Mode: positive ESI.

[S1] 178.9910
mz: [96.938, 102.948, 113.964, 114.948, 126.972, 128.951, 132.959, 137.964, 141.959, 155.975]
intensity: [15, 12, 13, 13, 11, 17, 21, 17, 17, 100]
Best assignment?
Likely inorganic or metal-containing ion. Retention 345 s.

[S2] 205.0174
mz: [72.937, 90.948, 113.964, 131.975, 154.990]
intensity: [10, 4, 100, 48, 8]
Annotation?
Likely inorganic or metal-containing ion. Retention 345 s.

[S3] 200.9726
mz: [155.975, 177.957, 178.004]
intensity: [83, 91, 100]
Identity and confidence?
Likely inorganic or metal-containing ion. This scan alone may not settle the call. Retention 345 s.

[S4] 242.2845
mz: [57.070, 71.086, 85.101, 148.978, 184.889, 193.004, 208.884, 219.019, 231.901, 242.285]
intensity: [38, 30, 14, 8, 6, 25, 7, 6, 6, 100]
ion: ["C4H9+ (loss of C12H27N)", "C5H11+ (loss of C11H25N)", "C6H13+ (loss of C10H23N)", null, null, null, null, null, null, "C16H36N+ precursor"]
Identity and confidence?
Composition C16H36N+; not identified further. This scan alone may not settle the call. Retention 349 s.

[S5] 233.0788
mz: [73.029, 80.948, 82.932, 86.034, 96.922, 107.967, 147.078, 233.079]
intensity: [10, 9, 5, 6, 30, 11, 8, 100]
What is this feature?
Tentative composition C11H14NaO4+. This scan alone may not settle the call. Retention 354 s.

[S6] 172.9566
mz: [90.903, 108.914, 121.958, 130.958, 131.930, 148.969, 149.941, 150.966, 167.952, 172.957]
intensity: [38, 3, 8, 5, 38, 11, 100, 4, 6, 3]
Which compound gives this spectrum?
Likely inorganic or metal-containing ion. Retention 355 s.

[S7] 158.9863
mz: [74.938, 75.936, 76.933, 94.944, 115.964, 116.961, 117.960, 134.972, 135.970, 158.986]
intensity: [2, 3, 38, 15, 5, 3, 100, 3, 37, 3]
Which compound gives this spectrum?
Likely inorganic or metal-containing ion. Retention 358 s.

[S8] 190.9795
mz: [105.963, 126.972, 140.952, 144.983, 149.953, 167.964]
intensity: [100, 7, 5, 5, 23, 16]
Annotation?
Likely inorganic or metal-containing ion. Retention 360 s.

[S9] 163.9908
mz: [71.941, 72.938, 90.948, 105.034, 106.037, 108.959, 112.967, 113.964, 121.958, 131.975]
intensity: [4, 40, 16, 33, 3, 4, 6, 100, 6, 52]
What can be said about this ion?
Likely inorganic or metal-containing ion. Retention 365 s.

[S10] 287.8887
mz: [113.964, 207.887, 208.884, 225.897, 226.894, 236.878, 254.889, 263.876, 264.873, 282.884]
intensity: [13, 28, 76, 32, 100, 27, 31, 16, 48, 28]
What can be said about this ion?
Likely inorganic or metal-containing ion. Retention 366 s.

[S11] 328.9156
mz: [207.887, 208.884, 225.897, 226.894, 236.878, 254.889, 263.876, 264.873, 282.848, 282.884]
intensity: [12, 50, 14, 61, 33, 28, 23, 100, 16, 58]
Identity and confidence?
Likely inorganic or metal-containing ion. Retention 367 s.

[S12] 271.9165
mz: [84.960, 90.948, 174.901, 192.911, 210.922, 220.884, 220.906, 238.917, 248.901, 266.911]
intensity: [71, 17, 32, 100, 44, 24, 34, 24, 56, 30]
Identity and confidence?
Likely inorganic or metal-containing ion. Retention 369 s.

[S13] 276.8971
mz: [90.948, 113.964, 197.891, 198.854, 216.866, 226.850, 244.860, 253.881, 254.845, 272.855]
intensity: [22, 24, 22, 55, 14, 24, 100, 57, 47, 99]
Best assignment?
Likely inorganic or metal-containing ion. Retention 371 s.

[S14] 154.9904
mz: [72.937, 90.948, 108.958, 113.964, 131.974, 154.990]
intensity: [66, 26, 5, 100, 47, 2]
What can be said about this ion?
Likely inorganic or metal-containing ion. Retention 373 s.

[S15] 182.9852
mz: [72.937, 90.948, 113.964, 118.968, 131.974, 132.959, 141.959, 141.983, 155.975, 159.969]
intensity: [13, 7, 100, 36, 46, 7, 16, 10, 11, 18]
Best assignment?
Likely inorganic or metal-containing ion. Retention 374 s.

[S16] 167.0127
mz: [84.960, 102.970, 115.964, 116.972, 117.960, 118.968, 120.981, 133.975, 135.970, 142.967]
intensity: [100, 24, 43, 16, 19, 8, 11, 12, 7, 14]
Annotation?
Likely inorganic or metal-containing ion. Retention 376 s.

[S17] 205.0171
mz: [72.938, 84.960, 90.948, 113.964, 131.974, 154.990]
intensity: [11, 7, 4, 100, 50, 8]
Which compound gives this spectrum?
Likely inorganic or metal-containing ion. Retention 377 s.

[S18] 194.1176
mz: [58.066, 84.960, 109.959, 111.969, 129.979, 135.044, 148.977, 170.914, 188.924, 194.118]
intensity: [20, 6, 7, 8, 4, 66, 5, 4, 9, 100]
ion: ["C3H8N+ (loss of C8H8O2)", null, null, null, null, "C8H7O2+ (loss of C3H9N)", null, null, null, "C11H16NO2+ precursor"]
Best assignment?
Likely formula C11H15NO2 ([M+H]+, ion C11H16NO2+). This scan alone may not settle the call. Retention 377 s.

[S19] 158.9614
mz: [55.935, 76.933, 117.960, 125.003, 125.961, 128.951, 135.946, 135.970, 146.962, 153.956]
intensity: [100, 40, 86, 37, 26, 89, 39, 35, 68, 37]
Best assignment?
Likely inorganic or metal-containing ion. Retention 383 s.

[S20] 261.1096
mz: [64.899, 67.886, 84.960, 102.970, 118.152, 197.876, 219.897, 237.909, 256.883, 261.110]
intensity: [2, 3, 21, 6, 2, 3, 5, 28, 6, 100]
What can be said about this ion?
Likely inorganic or metal-containing ion. Retention 387 s.

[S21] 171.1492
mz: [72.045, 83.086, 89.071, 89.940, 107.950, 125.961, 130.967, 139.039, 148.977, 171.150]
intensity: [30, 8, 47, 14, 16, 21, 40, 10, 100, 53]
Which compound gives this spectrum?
Tentative composition C9H19N2O+. Much of the strong signal is not assigned to this ion. Retention 403 s.

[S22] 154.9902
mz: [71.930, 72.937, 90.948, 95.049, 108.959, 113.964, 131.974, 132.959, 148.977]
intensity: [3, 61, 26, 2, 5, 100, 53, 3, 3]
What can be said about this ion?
Likely inorganic or metal-containing ion. Retention 404 s.

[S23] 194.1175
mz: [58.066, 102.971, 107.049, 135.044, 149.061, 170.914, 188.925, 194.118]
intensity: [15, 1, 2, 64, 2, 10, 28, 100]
ion: ["C3H8N+ (loss of C8H8O2)", null, null, "C8H7O2+ (loss of C3H9N)", null, null, null, "C11H16NO2+ precursor"]
Identity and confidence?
[M]+ of C11H16NO2; a weak lead is (4-carboxyphenyl)methyl-trimethylazanium, C[N+](C)(C)Cc1ccc(C(=O)O)cc1 or something close to it. Class: Benzene and substituted derivatives. Retention 407 s.
Chance of each structure for C11H16NO2 [M]+: (4-carboxyphenyl)methyl-trimethylazanium, C[N+](C)(C)Cc1ccc(C(=O)O)cc1 (39%) | (3-carboxyphenyl)methyl-trimethylazanium, C[N+](C)(C)Cc1cccc(C(=O)O)c1 (3%) | other (58%)

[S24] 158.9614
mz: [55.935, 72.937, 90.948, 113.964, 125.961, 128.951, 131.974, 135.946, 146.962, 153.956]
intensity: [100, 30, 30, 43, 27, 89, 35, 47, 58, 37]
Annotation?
Likely inorganic or metal-containing ion. Retention 413 s.

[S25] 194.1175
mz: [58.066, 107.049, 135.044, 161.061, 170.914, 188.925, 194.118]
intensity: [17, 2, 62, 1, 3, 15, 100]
ion: ["C3H8N+ (loss of C8H8O2)", null, "C8H7O2+ (loss of C3H9N)", null, null, null, "C11H16NO2+ precursor"]
Best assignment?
[M]+ of C11H16NO2; a weak lead is (4-carboxyphenyl)methyl-trimethylazanium, C[N+](C)(C)Cc1ccc(C(=O)O)cc1 or something close to it. Retention 437 s.
Chance of each structure for C11H16NO2 [M]+: (4-carboxyphenyl)methyl-trimethylazanium, C[N+](C)(C)Cc1ccc(C(=O)O)cc1 (39%) | (3-carboxyphenyl)methyl-trimethylazanium, C[N+](C)(C)Cc1cccc(C(=O)O)c1 (3%) | other (58%)

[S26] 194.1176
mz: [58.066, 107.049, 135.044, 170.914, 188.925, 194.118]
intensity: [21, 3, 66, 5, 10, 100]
ion: ["C3H8N+ (loss of C8H8O2)", "C7H7O+ (loss of C4H9NO)", "C8H7O2+ (loss of C3H9N)", null, null, "C11H16NO2+ precursor"]
Best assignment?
[M]+ of C11H16NO2; a weak lead is (4-carboxyphenyl)methyl-trimethylazanium, C[N+](C)(C)Cc1ccc(C(=O)O)cc1 or something close to it. Retention 468 s.
Chance of each structure for C11H16NO2 [M]+: (4-carboxyphenyl)methyl-trimethylazanium, C[N+](C)(C)Cc1ccc(C(=O)O)cc1 (39%) | (3-carboxyphenyl)methyl-trimethylazanium, C[N+](C)(C)Cc1cccc(C(=O)O)c1 (3%) | other (58%)

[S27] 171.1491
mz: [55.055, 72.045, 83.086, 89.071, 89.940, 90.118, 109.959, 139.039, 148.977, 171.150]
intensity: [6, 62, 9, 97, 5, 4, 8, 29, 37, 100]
ion: ["C4H7+ (loss of C5H12N2O)", "C3H6NO+ (loss of C6H13N)", "C6H11+ (loss of C3H8N2O)", "C3H9N2O+ (loss of C6H10)", null, null, null, null, null, "C9H19N2O+ precursor"]
Identity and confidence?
Likely formula C9H18N2O ([M+H]+, ion C9H19N2O+). Retention 480 s.
Chance of each structure for C9H18N2O [M+H]+: 3-Cyclohexyl-1,1-dimethylurea, CN(C)C(=O)NC1CCCCC1 (27%) | other (73%)

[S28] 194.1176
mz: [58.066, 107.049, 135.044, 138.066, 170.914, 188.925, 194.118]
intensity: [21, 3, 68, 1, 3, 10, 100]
ion: ["C3H8N+ (loss of C8H8O2)", "C7H7O+ (loss of C4H9NO)", "C8H7O2+ (loss of C3H9N)", null, null, null, "C11H16NO2+ precursor"]
Which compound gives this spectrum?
[M]+ of C11H16NO2; a weak lead is (4-carboxyphenyl)methyl-trimethylazanium, C[N+](C)(C)Cc1ccc(C(=O)O)cc1 or something close to it. Retention 498 s.
Chance of each structure for C11H16NO2 [M]+: (4-carboxyphenyl)methyl-trimethylazanium, C[N+](C)(C)Cc1ccc(C(=O)O)cc1 (48%) | (3-carboxyphenyl)methyl-trimethylazanium, C[N+](C)(C)Cc1cccc(C(=O)O)c1 (6%) | other (46%)

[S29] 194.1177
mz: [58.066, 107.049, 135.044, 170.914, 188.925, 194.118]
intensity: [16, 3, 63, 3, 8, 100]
ion: ["C3H8N+ (loss of C8H8O2)", "C7H7O+ (loss of C4H9NO)", "C8H7O2+ (loss of C3H9N)", null, null, "C11H16NO2+ precursor"]
What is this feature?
[M]+ of C11H16NO2; a weak lead is (4-carboxyphenyl)methyl-trimethylazanium, C[N+](C)(C)Cc1ccc(C(=O)O)cc1 or something close to it. Retention 528 s.
Chance of each structure for C11H16NO2 [M]+: (4-carboxyphenyl)methyl-trimethylazanium, C[N+](C)(C)Cc1ccc(C(=O)O)cc1 (48%) | (3-carboxyphenyl)methyl-trimethylazanium, C[N+](C)(C)Cc1cccc(C(=O)O)c1 (6%) | other (46%)

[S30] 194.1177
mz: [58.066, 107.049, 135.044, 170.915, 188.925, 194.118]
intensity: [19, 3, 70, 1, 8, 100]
ion: ["C3H8N+ (loss of C8H8O2)", "C7H7O+ (loss of C4H9NO)", "C8H7O2+ (loss of C3H9N)", null, null, "C11H16NO2+ precursor"]
Which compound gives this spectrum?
[M]+ of C11H16NO2; a weak lead is (4-carboxyphenyl)methyl-trimethylazanium, C[N+](C)(C)Cc1ccc(C(=O)O)cc1 or something close to it. Retention 558 s.
Chance of each structure for C11H16NO2 [M]+: (4-carboxyphenyl)methyl-trimethylazanium, C[N+](C)(C)Cc1ccc(C(=O)O)cc1 (48%) | (3-carboxyphenyl)methyl-trimethylazanium, C[N+](C)(C)Cc1cccc(C(=O)O)c1 (6%) | other (46%)

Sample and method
Mass spectrometer: Q Exactive
Method: C18 RP-UHPLC Q Exactive positive
Run type: blank
Project: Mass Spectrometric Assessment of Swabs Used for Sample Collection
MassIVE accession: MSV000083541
